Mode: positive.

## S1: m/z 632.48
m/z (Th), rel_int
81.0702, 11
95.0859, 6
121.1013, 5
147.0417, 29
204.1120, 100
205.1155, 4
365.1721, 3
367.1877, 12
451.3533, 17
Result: Small ions: 95.0859 C7H11+, 81.0702 C6H9+. It comes off at 607 s.

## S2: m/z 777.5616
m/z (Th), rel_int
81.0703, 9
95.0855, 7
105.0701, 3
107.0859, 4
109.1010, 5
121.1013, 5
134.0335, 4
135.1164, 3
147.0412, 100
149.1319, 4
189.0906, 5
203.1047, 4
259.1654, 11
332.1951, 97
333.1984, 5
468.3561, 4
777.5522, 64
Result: Small ions: 95.0855 C7H11+, 81.0703 C6H9+. It comes off at 576 s.

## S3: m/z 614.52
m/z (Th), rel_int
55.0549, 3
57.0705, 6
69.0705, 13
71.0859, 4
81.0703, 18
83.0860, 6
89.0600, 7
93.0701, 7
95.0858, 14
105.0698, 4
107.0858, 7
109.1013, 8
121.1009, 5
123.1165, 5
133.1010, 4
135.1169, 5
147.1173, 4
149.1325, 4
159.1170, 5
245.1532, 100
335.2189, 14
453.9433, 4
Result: Small ions: 109.1013 C8H13+, 107.0858 C8H11+, 95.0858 C7H11+, 93.0701 C7H9+, 89.0600 C4H9O2+, 83.0860 C6H11+, 81.0703 C6H9+, 69.0705 C5H9+, 57.0705 C4H9+. It comes off at 599 s.

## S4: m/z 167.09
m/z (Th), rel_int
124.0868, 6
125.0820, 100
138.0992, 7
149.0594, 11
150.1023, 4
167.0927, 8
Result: Small ions: 125.0820 C5H9N4+. It comes off at 575 s.

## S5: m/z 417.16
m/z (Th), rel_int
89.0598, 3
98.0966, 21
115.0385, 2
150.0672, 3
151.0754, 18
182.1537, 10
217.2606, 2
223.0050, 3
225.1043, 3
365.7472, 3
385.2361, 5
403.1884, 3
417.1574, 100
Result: Small ions: 98.0966 C6H12N+, 89.0598 C4H9O2+. It comes off at 641 s.

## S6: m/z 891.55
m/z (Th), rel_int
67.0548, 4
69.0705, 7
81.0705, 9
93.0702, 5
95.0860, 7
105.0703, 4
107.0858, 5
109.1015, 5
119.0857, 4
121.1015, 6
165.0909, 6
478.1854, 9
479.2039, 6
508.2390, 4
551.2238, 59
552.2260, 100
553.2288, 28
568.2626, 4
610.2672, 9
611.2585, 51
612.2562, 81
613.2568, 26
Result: Small ions: 95.0860 C7H11+, 81.0705 C6H9+, 69.0705 C5H9+. It comes off at 612 s.

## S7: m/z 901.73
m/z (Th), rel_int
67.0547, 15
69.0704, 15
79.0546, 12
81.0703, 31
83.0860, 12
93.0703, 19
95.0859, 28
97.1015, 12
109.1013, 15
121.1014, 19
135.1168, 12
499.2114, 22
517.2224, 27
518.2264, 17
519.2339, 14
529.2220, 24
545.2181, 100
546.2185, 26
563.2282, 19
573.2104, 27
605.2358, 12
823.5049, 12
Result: Small ions: 109.1013 C8H13+, 97.1015 C7H13+, 95.0859 C7H11+, 93.0703 C7H9+, 83.0860 C6H11+, 81.0703 C6H9+, 79.0546 C6H7+, 69.0704 C5H9+, 67.0547 C5H7+. It comes off at 655 s.

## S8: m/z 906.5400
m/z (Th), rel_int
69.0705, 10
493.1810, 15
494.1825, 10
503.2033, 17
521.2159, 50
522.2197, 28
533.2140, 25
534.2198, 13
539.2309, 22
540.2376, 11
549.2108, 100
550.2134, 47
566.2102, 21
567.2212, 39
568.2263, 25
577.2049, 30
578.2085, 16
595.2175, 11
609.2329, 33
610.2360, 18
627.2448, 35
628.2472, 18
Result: Small ions: 69.0705 C5H9+. It comes off at 598 s.

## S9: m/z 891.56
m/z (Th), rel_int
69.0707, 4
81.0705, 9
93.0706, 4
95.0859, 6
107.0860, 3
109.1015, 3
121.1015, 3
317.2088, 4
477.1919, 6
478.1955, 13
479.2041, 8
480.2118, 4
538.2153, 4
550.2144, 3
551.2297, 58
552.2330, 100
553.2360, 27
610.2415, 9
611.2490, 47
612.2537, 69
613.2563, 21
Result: Small ions: 95.0859 C7H11+, 81.0705 C6H9+. It comes off at 609 s.

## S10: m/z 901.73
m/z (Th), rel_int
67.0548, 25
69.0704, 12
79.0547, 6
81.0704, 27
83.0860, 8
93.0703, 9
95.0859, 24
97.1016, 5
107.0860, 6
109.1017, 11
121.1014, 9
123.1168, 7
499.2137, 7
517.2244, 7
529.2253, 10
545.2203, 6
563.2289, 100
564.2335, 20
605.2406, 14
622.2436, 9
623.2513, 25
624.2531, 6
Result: Small ions: 123.1168 C9H15+, 109.1017 C8H13+, 107.0860 C8H11+, 97.1016 C7H13+, 95.0859 C7H11+, 93.0703 C7H9+, 83.0860 C6H11+, 81.0704 C6H9+, 79.0547 C6H7+, 69.0704 C5H9+, 67.0548 C5H7+. It comes off at 618 s.

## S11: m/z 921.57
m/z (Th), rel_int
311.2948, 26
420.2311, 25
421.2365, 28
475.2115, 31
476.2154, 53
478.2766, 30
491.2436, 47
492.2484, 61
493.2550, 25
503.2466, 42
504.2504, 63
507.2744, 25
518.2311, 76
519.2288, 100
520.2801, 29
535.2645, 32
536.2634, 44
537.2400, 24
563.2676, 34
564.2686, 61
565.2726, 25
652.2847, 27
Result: Unassigned. It comes off at 633 s.

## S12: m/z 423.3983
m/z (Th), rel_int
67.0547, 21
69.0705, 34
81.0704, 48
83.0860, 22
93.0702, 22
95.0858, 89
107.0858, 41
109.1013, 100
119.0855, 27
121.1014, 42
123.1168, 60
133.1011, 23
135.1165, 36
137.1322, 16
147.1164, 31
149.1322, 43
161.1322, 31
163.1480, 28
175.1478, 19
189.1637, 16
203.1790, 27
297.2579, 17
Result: Small ions: 163.1480 C12H19+, 149.1322 C11H17+, 137.1322 C10H17+, 123.1168 C9H15+, 119.0855 C9H11+, 109.1013 C8H13+, 107.0858 C8H11+, 95.0858 C7H11+, 93.0702 C7H9+, 83.0860 C6H11+, 81.0704 C6H9+, 69.0705 C5H9+, 67.0547 C5H7+. It comes off at 599 s.

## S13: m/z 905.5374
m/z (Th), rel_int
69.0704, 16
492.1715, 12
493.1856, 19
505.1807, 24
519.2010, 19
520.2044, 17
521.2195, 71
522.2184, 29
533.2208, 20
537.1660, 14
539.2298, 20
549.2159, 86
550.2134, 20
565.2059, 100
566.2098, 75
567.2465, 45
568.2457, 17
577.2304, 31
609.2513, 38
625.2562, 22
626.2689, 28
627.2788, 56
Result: Small ions: 69.0704 C5H9+. It comes off at 601 s.

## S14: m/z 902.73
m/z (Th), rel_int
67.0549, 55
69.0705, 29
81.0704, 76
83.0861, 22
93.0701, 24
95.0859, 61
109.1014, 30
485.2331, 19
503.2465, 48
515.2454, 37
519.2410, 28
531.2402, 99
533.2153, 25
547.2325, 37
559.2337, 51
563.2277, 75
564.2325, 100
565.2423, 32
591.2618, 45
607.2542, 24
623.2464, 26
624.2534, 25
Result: Tentative composition C57H98NaO6+. What was isolated is the M+1 isotope of that ion. It comes off at 618 s.

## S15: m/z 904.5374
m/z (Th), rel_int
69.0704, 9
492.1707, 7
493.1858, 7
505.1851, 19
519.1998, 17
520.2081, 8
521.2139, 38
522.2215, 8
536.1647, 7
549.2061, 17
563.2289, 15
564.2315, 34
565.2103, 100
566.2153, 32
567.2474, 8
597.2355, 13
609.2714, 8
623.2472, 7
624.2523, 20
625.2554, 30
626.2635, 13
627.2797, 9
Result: Small ions: 69.0704 C5H9+. It comes off at 602 s.

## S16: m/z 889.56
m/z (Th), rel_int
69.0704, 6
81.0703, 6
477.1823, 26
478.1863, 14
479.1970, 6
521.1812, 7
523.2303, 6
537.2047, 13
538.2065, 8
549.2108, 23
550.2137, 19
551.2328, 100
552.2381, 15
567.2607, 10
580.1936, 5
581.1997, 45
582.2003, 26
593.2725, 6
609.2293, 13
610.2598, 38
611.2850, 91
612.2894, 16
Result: Small ions: 81.0703 C6H9+, 69.0704 C5H9+. It comes off at 620 s.

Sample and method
Sample origin: Euphorbiaceae
Acquired on: Q-Exactive Plus
Preparation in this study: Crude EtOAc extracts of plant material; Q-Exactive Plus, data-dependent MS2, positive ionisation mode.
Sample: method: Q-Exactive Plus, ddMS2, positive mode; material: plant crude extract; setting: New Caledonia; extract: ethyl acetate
Study: New Caledonian Euphorbiaceae part1
